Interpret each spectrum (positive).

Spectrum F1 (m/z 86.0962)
'86.097': 999 precursor
'71.073': 854
'58.066': 281 C3H8N+ (C2H4 lost)
'56.050': 260 C3H6N+ (C2H6 lost)
'68.050': 120
The ion is C5H12N+. A better scan would help confirm this. RT 379 s. CE 53.

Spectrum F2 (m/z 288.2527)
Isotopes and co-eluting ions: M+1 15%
'88.076': 999 C4H10NO+
'288.254': 561 precursor
'70.065': 471 C4H8N+
'57.070': 303 C4H9+
'227.202': 293 C14H27O2+ (C2H7NO lost)
'91.951': 204
'88.071': 153
'189.911': 152
'97.094': 150
'104.905': 144
'259.871': 142
'90.877': 128
Tentatively Lauryl diethanolamide, CCCCCCCCCCCC(=O)N(CCO)CCO or a related isomer (C16H33NO3, [M+H]+). RT 300 s. CE 53.
Possible structures for C16H33NO3 [M+H]+ (probability): Lauryl diethanolamide, CCCCCCCCCCCC(=O)N(CCO)CCO, p=0.56; 2-(2-hydroxyethylamino)ethyl dodecanoate, CCCCCCCCCCCC(=O)OCCNCCO, p=0.04; none of these, p=0.40

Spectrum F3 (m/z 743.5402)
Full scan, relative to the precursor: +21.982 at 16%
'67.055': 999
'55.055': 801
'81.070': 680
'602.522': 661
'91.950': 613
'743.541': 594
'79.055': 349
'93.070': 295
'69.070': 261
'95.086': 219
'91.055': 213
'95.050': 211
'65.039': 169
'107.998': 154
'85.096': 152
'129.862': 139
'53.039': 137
The ion is C41H77NO8P+. Likely class: Glycerophospholipids. What was isolated is the M+1 isotope of that ion. RT 426 s. CE 53.

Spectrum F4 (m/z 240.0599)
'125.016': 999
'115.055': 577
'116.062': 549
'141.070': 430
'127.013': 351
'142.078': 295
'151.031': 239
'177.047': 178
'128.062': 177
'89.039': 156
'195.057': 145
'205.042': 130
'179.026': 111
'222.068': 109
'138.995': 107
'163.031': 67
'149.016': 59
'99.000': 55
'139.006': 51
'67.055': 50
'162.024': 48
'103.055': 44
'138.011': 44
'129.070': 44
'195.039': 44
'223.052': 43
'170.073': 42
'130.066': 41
Ion formula probably C12H13ClNO2+. What was isolated is the M+2 isotope of that ion. The spectrum may be mixed. RT 393 s. CE 53.

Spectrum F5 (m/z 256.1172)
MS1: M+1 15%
'85.029': 999 C4H5O2+
'95.013': 344 C5H3O2+
'256.119': 304 precursor
'60.081': 122 C3H10N+
'57.034': 112 C3H5O+
'91.950': 81
'206.768': 67
'177.139': 54
Tentatively 2-furoylcarnitine, C[N+](C)(C)CC(CC(=O)[O-])OC(=O)c1ccco1 (C12H17NO5, [M+H]+). RT 469 s. CE 53.
Possible structures for C12H17NO5 [M+H]+ (probability): 2-furoylcarnitine, C[N+](C)(C)CC(CC(=O)[O-])OC(=O)c1ccco1, p=0.58; none of these, p=0.42

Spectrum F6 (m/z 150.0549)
'126.055': 999
'94.065': 912 C6H8N+ (C2O2 lost)
'109.053': 821 C6H7NO+•
'150.055': 756 precursor
'80.050': 695 C5H6N+ (C3H2O2 lost)
'67.055': 673 C5H7+ (C3HNO2 lost)
'53.039': 342 C4H5+ (C4H3NO2 lost)
'65.039': 314 C5H5+ (C3H3NO2 lost)
'129.939': 256
'106.065': 245 C7H8N+ (CO2 lost)
'108.045': 245 C6H6NO+ (C2H2O lost)
'95.050': 244 C6H7O+ (C2HNO lost)
'61.998': 193
'62.083': 191
The ion is C8H8NO2+. The spectrum may be mixed. RT 383 s. CE 53.

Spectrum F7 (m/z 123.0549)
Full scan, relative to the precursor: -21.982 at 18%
'81.045': 999 C4H5N2+ (C2H2O lost)
'123.056': 734 precursor
'95.061': 431 C5H7N2+ (CO lost)
'80.050': 200 C5H6N+ (HNCO lost)
'68.050': 157 C4H6N+ (C2HNO lost)
'54.034': 113 C3H4N+ (C3H3NO lost)
'91.949': 72
'72.068': 48
C6H7N2O+; most likely C6H6N2O as [M+H]+. No structure assigned. RT 541 s. CE 53.

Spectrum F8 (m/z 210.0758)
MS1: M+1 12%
'150.056': 999 C8H8NO2+ (C2H4O2 lost)
'94.066': 444 C6H8N+
'210.077': 327 precursor
'67.055': 211 C5H7+
'122.060': 181 C7H8NO+ (C3H4O3 lost)
'192.065': 139 C10H10NO3+ (H2O lost)
'123.068': 110 C7H9NO+•
'106.065': 96 C7H8N+
'139.909': 85
'73.885': 84
'52.940': 83
'91.951': 83
'155.813': 77
'53.039': 77 C4H5+
'165.107': 77
'53.946': 62
C10H12NO4+; most likely C10H11NO4 as [M+H]+. No structure assigned. Likely class: Pyridines and derivatives. RT 337 s. CE 53.
Possible structures for C10H11NO4 [M+H]+ (probability): (4-formyl-5-hydroxy-6-methyl-3-pyridinyl)methyl acetate, CC(=O)OCc1cnc(C)c(O)c1C=O (in silico), p=0.17; 3-(4-formyl-5-hydroxy-6-methyl-3-pyridinyl)propanoic acid, Cc1ncc(CCC(=O)O)c(C=O)c1O, p=0.05; none of these, p=0.78

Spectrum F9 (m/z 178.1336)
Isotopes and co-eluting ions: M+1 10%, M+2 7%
'178.134': 999 precursor
'108.081': 84 C7H10N+ (C3H6N2 lost)
'70.065': 43 C4H8N+
'56.050': 42 C3H6N+
C10H16N3+; most likely C10H15N3 as [M+H]+. No structure assigned. RT 270 s. CE 53.
Possible structures for C10H15N3 [M+H]+ (probability): 3,8-dimethyl-3,4,7,9-tetrahydropyrrolo[3,4-e][1,3]diazocine, CC1N=CC2=C(C=CN1)CN(C)C2, p=0.12; none of these, p=0.88

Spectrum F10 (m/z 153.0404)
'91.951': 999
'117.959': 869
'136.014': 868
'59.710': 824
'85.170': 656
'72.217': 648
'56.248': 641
C5H5N4O2+; most likely C5H4N4O2 as [M+H]+. No structure assigned. Much of the strong signal is not assigned to this ion. RT 482 s. CE 53.

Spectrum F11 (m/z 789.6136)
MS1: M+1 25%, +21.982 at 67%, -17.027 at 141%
'98.985': 999 H4O4P+
'86.097': 848 C5H12N+
'71.073': 634
'125.000': 534 C2H6O4P+
'789.618': 406 precursor
'184.074': 360 C5H15NO4P+
'60.081': 219 C3H10N+
'87.100': 157
'56.050': 115 C3H6N+
'72.077': 94
'104.107': 74 C5H14NO+
'185.078': 61
'100.989': 57
'58.066': 47 C3H8N+
'126.003': 41
'127.004': 35
'61.085': 24
Ion formula probably C43H86N2O8P+. Another ion of the same compound would help confirm this. RT 503 s. CE 53.

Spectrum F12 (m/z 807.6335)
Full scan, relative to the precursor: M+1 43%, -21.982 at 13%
'98.984': 999
'86.097': 818 C5H12N+
'71.073': 652
'125.000': 481
'184.074': 345
'807.639': 333 precursor
'60.081': 195 C3H10N+
'56.050': 106 C3H6N+
'104.107': 96 C5H14NO+
'58.066': 48 C3H8N+
'91.951': 25
Ion formula probably C45H89N2NaO6P+. Another ion of the same compound would help confirm this. RT 526 s. CE 53.

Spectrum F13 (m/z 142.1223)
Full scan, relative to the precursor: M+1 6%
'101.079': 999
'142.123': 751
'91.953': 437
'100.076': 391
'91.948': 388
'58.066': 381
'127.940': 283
Ion formula probably C8H16NO+. Much of the strong signal is not assigned to this ion. RT 452 s. CE 53.

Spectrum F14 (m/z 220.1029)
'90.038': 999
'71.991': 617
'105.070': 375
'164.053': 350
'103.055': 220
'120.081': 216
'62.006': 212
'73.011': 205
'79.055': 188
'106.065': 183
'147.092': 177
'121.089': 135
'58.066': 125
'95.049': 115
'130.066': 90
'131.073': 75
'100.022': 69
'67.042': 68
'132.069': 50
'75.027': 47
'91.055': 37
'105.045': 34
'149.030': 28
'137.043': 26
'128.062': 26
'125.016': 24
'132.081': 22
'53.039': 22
No formula scored well. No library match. RT 237 s. CE 53.

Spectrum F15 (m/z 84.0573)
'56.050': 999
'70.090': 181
C3H6N3+; most likely C3H5N3 as [M+H]+. No structure assigned. The spectrum may be mixed. RT 330 s. CE 53.

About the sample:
Sample origin: Rattus norvegicus
Mass spectrometer: Thermo Q Exactive Orbitrap
Run details: dose: 15 mg/kg/day; health: chronic social isolation (depression model); treatment: fluoxetine; material: serum; time: 3 weeks treatment; chromatography: HILIC; SeQuant ZIC-HILIC (150 x 2.1mm,5um)
Study: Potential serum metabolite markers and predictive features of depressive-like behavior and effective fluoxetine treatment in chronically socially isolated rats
